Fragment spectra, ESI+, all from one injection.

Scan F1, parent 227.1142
83.0613:4 | 93.0437:3 | 95.0631:6 | 110.0715:100 "C5H8N3+ histidine immonium" | 111.0740:4 | 114.0660:88 "C4H8N3O+" | 115.0639:5 | 116.0716:4 | 118.0859:29 "C5H12NO2+" | 122.0724:10 "C6H8N3+" | 142.0863:15 "C7H12NO2+ (loss of C2H3N3O)" | 146.0676:4 | 156.0769:17 "C6H10N3O2+ (loss of C3H5NO)" | 157.0780:3 | 164.0847:7 | 181.1062:5
Call: Likely Carnosine, NCCC(=O)NC(Cc1cnc[nH]1)C(=O)O (C9H14N4O3, [M+H]+). Retention time: 0.2 min.
Chance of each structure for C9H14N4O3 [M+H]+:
Carnosine, NCCC(=O)NC(Cc1cnc[nH]1)C(=O)O (0.87)
not listed (0.13)

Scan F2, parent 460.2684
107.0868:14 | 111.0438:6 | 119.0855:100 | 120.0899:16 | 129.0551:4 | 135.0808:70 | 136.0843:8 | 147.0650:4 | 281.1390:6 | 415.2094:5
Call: Low-mass fragments fit 135.0808 C9H11O+, 119.0855 C9H11+. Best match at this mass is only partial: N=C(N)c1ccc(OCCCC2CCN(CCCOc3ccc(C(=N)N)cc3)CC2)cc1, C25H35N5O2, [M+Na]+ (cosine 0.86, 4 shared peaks). Retention time: 6.3 min.

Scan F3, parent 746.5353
117.0905:14 "C6H13O2+" | 148.9983:8 | 151.1504:5 | 157.1044:6 | 175.1303:7 | 184.0766:18 "C12H10NO+" | 247.2466:5 | 265.2539:9 "C18H33O+" | 306.2798:24 "C20H36NO+" | 307.2746:6 | 308.2951:17 "C20H38NO+" | 310.3174:6 | 389.2538:6 | 505.3328:10 | 563.3696:6 | 564.3799:5 | 575.4977:5 | 601.5219:9 "C39H69O4+" | 602.5171:10 "C38H68NO4+" | 603.5289:13 | 604.5338:10 "C38H70NO4+" | 605.4493:5 | 605.5507:100 "C39H73O4+" | 606.5527:47 | 607.5558:10 | 621.4169:5 | 623.5046:4 "C34H72O7P+" | 679.4496:4
Call: A weak lead: PC 32:2;O, C40H76NO9P, [M+H]+. The call may need more than this one scan. Retention time: 9.9 min.

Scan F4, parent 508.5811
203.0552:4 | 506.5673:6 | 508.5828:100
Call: Best ion formula, uncertain: C35H74N+. This scan alone may not settle the call. Retention time: 10.1 min.

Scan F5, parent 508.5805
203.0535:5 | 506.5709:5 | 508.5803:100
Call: Best ion formula, uncertain: C35H74N+. This scan alone may not settle the call. Retention time: 10.6 min.

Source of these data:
Acquired on: maXis
Method: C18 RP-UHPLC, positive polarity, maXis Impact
Run type: blank
Project: GFOP - Food - Plate9 complex
Tags: Global FoodOmics, GFOP, food, complex, metabolome, microbiome
MassIVE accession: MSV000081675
